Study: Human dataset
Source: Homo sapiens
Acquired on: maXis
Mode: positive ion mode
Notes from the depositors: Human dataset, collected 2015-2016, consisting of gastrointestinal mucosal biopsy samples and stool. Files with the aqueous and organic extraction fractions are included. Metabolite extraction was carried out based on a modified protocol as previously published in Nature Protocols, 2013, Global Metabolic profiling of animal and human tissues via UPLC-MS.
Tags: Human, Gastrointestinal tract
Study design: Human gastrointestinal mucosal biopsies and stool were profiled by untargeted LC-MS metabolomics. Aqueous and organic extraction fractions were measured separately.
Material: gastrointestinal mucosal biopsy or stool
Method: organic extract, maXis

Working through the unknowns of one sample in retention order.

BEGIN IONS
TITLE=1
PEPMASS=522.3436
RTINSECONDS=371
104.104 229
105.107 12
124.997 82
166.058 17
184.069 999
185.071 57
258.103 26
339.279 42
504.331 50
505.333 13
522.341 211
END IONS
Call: Ion formula probably C29H48NO7+. Another ion of the same compound would help confirm this. Some main peaks are unassigned, so the spectrum may be mixed.

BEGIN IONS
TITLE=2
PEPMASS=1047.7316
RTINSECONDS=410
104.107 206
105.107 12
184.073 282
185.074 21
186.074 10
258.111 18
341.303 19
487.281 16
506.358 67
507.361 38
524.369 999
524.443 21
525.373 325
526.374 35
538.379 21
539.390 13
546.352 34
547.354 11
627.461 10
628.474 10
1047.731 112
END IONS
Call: The ion is C52H109N2O14P2+. Some main peaks are unassigned, so the spectrum may be mixed.

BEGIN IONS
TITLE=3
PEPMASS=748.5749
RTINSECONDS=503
97.101 29
104.108 29
107.084 30
124.859 28
124.998 37
129.068 41
133.098 33
137.141 33
148.068 33
163.146 33
184.071 999
185.075 93
186.078 29
203.176 58
207.170 30
267.270 53
307.292 35
310.304 36
361.270 118 C23H37O3+
415.248 29
503.340 29
577.511 67
603.532 60 C39H71O4+
604.529 149 C38H70NO4+
605.537 43
606.553 45 C35H77NO4P+
707.491 28
748.579 95 precursor
END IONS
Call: Probably PC 33:0, C41H82NO8P, as [M+H]+. (p = 0.88)

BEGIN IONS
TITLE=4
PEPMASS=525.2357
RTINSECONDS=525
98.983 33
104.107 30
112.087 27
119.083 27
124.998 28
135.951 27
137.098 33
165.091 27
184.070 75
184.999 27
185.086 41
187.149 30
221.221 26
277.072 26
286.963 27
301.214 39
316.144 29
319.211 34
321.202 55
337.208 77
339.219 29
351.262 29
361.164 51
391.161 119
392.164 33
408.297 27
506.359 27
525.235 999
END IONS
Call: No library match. No formula scored well. By mass alone: 104.107 C5H14NO+. Commonly read as 104.107 (choline), though other structures fit.

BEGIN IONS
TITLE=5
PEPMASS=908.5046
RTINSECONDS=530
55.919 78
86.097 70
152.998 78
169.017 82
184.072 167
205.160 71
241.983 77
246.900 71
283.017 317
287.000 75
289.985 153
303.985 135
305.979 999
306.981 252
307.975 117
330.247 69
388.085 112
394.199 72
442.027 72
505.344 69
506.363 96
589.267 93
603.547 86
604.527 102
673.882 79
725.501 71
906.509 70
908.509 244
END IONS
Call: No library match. No formula scored well. By mass alone: 86.097 C5H12N+.

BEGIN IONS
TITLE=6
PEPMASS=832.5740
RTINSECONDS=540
124.997 55
146.981 105
184.072 999
185.073 98
203.106 55 C13H15O2+
211.093 43
266.102 55 C13H16NO5+
294.269 57
331.969 51
333.171 46
341.296 75
365.968 45
379.212 47
489.244 49
502.413 54
535.409 46
575.492 46
577.513 50
630.615 45 C42H80NO2+
637.096 46
649.514 79
650.515 59
651.531 51
652.537 49
773.516 71
786.606 54
808.600 46
832.576 198 precursor
END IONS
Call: Tentatively the lipid PC 40:7 (C48H82NO8P, [M+H]+). (p = 0.58)

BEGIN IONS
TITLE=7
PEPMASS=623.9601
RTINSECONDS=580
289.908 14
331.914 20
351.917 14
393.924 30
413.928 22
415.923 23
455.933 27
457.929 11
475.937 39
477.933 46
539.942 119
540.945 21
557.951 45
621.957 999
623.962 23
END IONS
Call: Likely inorganic or metal-containing ion. (p = 0.80)

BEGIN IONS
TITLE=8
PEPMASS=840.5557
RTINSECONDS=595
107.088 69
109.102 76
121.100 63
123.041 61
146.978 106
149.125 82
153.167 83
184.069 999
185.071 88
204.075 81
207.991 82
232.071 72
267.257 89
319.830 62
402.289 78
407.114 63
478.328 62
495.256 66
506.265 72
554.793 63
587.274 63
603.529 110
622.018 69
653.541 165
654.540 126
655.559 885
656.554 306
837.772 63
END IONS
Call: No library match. No formula scored well. By mass alone: 109.102 C8H13+.

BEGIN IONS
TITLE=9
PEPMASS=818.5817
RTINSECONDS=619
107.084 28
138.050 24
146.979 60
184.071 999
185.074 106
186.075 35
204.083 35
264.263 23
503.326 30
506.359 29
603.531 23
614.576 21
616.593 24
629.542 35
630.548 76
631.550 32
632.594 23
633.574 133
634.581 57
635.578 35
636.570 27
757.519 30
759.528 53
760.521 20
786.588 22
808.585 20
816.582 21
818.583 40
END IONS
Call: C44H85NO10P+; most likely C44H84NO10P as [M+H]+. No structure assigned. (p = 0.85)

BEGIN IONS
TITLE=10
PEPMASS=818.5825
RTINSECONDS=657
109.097 20
124.998 44 C2H6O4P+
138.053 23
146.978 74
184.071 999
185.074 112
186.073 74
247.235 32
265.245 46
307.297 20
339.283 25
475.178 20
506.340 21
591.570 20
605.549 26
629.540 41
630.545 45 C40H72NO4+
631.554 28
633.515 30
633.573 214
634.577 74
635.574 27
636.588 21
757.505 55
758.509 38
759.518 39
816.580 36
818.591 44 precursor
END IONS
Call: Ion formula probably C44H85NO10P+. (p = 0.89)

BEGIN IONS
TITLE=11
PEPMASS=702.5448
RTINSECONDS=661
125.001 74 C2H6O4P+
135.121 78
151.065 50
155.005 50
159.080 47 C11H11O+
167.083 55 C6H16O3P+
167.139 46
179.114 46
184.073 999
185.078 69
191.140 50
259.137 54
263.188 52
264.266 49 C18H34N+
279.271 83
282.107 62 C10H21NO6P+
282.287 52
314.273 82
337.284 48 C18H42O3P+
339.290 405 C21H39O3+
340.299 88 C24H38N+
364.261 169
428.240 48
459.374 49
521.314 48
563.530 61
564.541 72
622.025 46
END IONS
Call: Ion formula probably C39H77NO7P+. This scan alone may not settle the call. (p = 0.65)

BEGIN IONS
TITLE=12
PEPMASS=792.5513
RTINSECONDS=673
95.085 26
97.101 24
109.099 39
111.114 23
124.997 30
135.113 27
146.977 44
155.007 26
184.069 951
185.071 126
186.073 55
265.246 112
266.248 26
267.263 45
339.282 65
340.285 23
341.298 64
342.302 24
352.277 69
353.278 32
354.292 28
421.264 26
605.539 999
606.542 524 C38H72NO4+
607.544 133
608.548 26
613.506 27
655.550 36
END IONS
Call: Ion formula probably C45H79NO8P+.

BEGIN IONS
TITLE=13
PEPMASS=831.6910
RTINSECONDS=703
125.000 28
135.115 20
146.980 138
184.073 999
185.076 86
186.076 25
208.103 19
219.174 22
385.266 20
388.175 22
505.336 22
528.337 28
605.553 31
606.558 19
629.548 30
630.555 20
645.480 33
646.491 25
649.526 48 C35H74N2O6P+
650.579 22
651.530 94 C36H76O7P+
652.540 37
769.471 21
770.465 24
775.523 85
776.526 49
828.551 31
829.550 25
END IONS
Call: Probably SM 42:1;O3, C47H95N2O7P, as [M+H]+. (p = 0.74)

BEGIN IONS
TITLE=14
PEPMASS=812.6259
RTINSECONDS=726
120.966 15
125.002 18
146.983 82 C4H4O4P+
184.076 999
185.080 52
186.081 17
208.001 106
341.311 14
605.558 39
606.557 22
625.522 15
627.541 80
628.543 30
629.554 28
630.556 15
631.575 17
751.538 42
752.538 36
810.611 100
812.627 78 precursor
END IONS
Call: Tentatively the lipid SM 40:5;O3 (C45H83N2O7P, [M+NH4]+). (p = 0.54)

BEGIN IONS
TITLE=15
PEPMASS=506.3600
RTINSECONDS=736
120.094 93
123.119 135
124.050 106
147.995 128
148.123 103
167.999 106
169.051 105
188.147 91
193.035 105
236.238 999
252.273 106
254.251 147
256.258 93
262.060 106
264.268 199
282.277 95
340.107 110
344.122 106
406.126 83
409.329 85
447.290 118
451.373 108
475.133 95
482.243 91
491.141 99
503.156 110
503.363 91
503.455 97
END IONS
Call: Ion formula probably C26H53NO6P+.

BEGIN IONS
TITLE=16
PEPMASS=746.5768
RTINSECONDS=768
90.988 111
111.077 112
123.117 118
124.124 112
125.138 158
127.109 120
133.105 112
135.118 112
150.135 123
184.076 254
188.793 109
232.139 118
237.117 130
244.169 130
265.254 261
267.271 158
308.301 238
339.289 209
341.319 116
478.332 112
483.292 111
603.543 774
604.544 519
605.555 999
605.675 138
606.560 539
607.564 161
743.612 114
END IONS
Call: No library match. No formula scored well. Neutral losses: C2H8NO4P to 605.555. By mass alone: 123.117 C9H15+.
